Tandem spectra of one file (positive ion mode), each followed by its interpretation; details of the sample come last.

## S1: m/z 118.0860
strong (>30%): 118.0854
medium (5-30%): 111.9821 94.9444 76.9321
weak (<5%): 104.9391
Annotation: The ion is C5H12NO2+. Retention time: 6.4 min.

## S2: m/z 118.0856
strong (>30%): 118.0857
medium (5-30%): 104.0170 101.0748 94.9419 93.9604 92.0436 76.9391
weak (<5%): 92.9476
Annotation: The ion is C5H12NO2+. A better scan would help confirm this. Retention time: 6.4 min.

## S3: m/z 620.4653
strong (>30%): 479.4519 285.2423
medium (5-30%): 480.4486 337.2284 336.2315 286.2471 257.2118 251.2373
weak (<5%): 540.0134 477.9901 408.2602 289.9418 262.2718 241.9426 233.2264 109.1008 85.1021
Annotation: Probably PE O-28:1, C33H66NO7P, as [M+H]+. (p = 0.75). Retention time: 6.7 min.
Fragment ions: 109.1008 C8H13+ | 251.2373 C17H31O+ | 257.2118 C15H29O3+ | 285.2423 C17H33O3+

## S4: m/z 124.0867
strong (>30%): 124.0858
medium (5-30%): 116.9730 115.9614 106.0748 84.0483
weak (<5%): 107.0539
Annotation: Likely formula C6H9N3 ([M+H]+, ion C6H10N3+). Retention time: 6.9 min.

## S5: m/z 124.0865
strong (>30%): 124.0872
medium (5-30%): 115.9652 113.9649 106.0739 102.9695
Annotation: Tentative composition C6H10N3+. Retention time: 6.9 min.

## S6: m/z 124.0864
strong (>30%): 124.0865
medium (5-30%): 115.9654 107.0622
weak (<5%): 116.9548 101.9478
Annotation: Tentative composition C6H10N3+. Retention time: 6.9 min.

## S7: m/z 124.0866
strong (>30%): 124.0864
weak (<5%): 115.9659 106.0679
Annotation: The ion is C6H10N3+. A better scan would help confirm this. Retention time: 7.0 min.

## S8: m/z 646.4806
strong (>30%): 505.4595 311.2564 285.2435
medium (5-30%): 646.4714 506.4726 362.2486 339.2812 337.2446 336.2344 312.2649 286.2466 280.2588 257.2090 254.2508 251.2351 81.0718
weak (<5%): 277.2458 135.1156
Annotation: Likely formula C35H68NO7P ([M+H]+, ion C35H69NO7P+). Likely class: Glycerophospholipids. (p = 0.96). Retention time: 7.0 min.
Fragment ions: 135.1156 C10H15+ | 251.2351 C17H31O+ | 257.2090 C15H29O3+ | 311.2564 C19H35O3+ | 505.4595 C33H61O3+ | 646.4714 C35H69NO7P+ precursor

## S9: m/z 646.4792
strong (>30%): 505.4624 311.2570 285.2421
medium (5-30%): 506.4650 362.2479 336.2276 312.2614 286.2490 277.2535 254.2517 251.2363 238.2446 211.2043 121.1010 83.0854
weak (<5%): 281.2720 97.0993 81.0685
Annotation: Likely formula C35H68NO7P ([M+H]+, ion C35H69NO7P+). (p = 0.96). Retention time: 7.0 min.
Fragment ions: 83.0854 C6H11+ | 121.1010 C9H13+ | 211.2043 C14H27O+ | 251.2363 C17H31O+ | 277.2535 C19H33O+ | 285.2421 C17H33O3+ | 311.2570 C19H35O3+ | 336.2276 C16H35NO4P+ | 505.4624 C33H61O3+

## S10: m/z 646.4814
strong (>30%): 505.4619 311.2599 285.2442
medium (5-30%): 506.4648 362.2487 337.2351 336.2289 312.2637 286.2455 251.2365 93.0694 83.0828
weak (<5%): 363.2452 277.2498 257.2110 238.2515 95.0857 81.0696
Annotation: Likely formula C35H68NO7P ([M+H]+, ion C35H69NO7P+). Likely class: Glycerophospholipids. (p = 0.96). Retention time: 7.0 min.
Fragment ions: 81.0696 C6H9+ | 93.0694 C7H9+ | 95.0857 C7H11+ | 251.2365 C17H31O+ | 257.2110 C15H29O3+ | 277.2498 C19H33O+ | 285.2442 C20H31N+• | 311.2599 C22H33N+• | 337.2351 C20H33O4+ | 505.4619 C33H61O3+

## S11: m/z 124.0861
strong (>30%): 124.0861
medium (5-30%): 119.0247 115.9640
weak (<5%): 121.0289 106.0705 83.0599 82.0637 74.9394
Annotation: The ion is C6H10N3+. A better scan would help confirm this. Retention time: 7.2 min.

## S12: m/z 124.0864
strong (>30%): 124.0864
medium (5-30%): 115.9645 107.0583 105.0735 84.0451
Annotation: The ion is C6H10N3+. A better scan would help confirm this. Retention time: 7.2 min.

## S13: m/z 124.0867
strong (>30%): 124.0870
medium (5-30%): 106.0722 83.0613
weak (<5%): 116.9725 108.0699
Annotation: Tentative composition C6H10N3+. Retention time: 7.3 min.

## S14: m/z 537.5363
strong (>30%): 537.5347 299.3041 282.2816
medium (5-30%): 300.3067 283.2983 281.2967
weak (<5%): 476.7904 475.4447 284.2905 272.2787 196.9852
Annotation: The ion is C34H69N2O2+. A better scan would help confirm this. Retention time: 7.5 min.

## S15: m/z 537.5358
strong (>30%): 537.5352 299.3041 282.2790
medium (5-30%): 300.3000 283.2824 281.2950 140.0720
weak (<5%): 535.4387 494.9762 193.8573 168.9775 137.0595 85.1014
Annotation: Tentatively N-[2-(hexadecanoylamino)ethyl]hexadecanamide, CCCCCCCCCCCCCCCC(=O)NCCNC(=O)CCCCCCCCCCCCCCC or a related isomer (C34H68N2O2, [M+H]+). Likely class: Fatty Acyls. (p = 0.65). Retention time: 7.5 min.
Fragment ions: 281.2950 C18H37N2+ | 282.2790 C18H36NO+ | 299.3041 C18H39N2O+ | 537.5352 C34H69N2O2+ precursor
Ranked candidates for C34H68N2O2 [M+H]+: N-[2-(hexadecanoylamino)ethyl]hexadecanamide, CCCCCCCCCCCCCCCC(=O)NCCNC(=O)CCCCCCCCCCCCCCC, p=0.65 | other, p=0.35

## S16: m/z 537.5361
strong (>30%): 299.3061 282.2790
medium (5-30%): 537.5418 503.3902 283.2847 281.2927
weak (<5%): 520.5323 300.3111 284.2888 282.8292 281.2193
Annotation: Tentatively N-[2-(hexadecanoylamino)ethyl]hexadecanamide, CCCCCCCCCCCCCCCC(=O)NCCNC(=O)CCCCCCCCCCCCCCC or a related isomer (C34H68N2O2, [M+H]+). Likely class: Fatty Acyls. (p = 0.65). Retention time: 7.5 min.
Fragment ions: 281.2927 C18H37N2+ | 282.2790 C18H36NO+ | 299.3061 C18H39N2O+
Ranked candidates for C34H68N2O2 [M+H]+: N-[2-(hexadecanoylamino)ethyl]hexadecanamide, CCCCCCCCCCCCCCCC(=O)NCCNC(=O)CCCCCCCCCCCCCCC, p=0.65 | other, p=0.35

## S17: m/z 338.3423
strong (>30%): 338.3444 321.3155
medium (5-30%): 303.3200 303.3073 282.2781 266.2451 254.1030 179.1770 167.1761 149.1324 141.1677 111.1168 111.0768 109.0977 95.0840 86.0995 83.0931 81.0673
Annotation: Losses from the precursor: NH3 to 321.3155, C4H8 to 282.2781. Small ions: 111.1168 C8H15+. Retention time: 7.7 min.

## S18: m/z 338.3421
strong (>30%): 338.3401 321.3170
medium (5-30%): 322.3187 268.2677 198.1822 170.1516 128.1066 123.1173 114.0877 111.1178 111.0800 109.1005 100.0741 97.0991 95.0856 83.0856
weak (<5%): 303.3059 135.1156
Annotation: The ion is C22H44NO+. A better scan would help confirm this. Retention time: 7.7 min.

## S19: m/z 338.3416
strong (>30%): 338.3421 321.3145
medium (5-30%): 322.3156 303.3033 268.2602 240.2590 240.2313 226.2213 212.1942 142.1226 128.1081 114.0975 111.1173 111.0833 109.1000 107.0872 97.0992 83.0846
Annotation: Probably FA 22:1 amide, C22H43NO, as [M+H]+. Retention time: 7.8 min.

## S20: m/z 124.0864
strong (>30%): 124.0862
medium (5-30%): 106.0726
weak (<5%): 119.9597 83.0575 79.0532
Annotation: The ion is C6H10N3+. A better scan would help confirm this. Retention time: 7.8 min.

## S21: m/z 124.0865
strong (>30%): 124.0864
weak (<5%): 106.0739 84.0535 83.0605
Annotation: The ion is C6H10N3+. Retention time: 7.9 min.

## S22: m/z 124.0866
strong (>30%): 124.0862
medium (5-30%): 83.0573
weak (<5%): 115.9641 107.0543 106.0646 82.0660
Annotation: Tentative composition C6H10N3+. Retention time: 7.9 min.

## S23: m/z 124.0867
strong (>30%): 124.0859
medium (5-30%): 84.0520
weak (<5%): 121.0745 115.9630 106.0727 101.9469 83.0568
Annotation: Tentative composition C6H10N3+. Retention time: 8.1 min.

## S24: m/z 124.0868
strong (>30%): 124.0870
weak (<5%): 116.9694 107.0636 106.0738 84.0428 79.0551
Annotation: Likely formula C6H9N3 ([M+H]+, ion C6H10N3+). Retention time: 8.2 min.

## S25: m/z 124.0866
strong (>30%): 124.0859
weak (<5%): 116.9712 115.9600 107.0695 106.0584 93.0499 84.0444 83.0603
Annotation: Tentative composition C6H10N3+. Retention time: 8.2 min.

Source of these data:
Organism listed for the study: Homo sapiens
Mass spectrometer: maXis
Sample metadata: material: culture supernatant; strain: Deinococcus grandis SK125; medium: tryptic soy broth; setting: anaerobic; method: C18 reverse phase, positive ESI, maXis Impact HD; extract: SPE, 100% methanol elution
Dataset: HMP cultures full set
MassIVE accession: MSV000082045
